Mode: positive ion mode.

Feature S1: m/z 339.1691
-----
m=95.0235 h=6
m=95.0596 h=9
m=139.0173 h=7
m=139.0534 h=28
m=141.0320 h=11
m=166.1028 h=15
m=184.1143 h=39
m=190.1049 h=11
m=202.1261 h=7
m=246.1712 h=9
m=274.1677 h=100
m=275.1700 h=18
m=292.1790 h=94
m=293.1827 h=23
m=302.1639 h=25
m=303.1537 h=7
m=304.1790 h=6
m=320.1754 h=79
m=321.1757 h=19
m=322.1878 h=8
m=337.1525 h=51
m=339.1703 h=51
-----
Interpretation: Low-mass fragments fit 95.0596 C5H7N2+, 95.0235 C4H3N2O+. Formula: undetermined. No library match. Retention 181 s.

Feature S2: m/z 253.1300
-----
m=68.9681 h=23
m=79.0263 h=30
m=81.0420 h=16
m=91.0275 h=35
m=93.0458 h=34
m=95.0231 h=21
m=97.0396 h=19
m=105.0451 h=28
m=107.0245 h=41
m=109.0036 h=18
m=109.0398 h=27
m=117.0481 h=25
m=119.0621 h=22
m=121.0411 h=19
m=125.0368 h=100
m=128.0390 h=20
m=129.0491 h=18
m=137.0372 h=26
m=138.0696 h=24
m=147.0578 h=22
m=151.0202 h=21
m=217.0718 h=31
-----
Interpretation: Ion formula probably C11H17N4O3+. Another ion of the same compound would help confirm this. Retention 185 s.

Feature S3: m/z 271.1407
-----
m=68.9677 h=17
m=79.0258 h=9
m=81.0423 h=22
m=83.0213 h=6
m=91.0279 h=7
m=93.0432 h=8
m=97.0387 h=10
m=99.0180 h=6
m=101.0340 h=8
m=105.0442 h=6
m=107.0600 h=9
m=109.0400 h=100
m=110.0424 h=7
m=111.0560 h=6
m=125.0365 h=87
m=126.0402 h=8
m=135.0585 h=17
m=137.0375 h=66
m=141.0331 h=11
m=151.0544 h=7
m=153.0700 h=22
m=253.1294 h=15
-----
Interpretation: Likely formula C11H18N4O4 ([M+H]+, ion C11H19N4O4+). Retention 184 s.

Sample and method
Source: Cantharellus californicus
Acquired on: impact HD
Extract: methanol
Setting: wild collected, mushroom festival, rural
Material: mushroom fruiting body tissue
Dataset: Mount Pisgah Mushrooms 2019 Samples
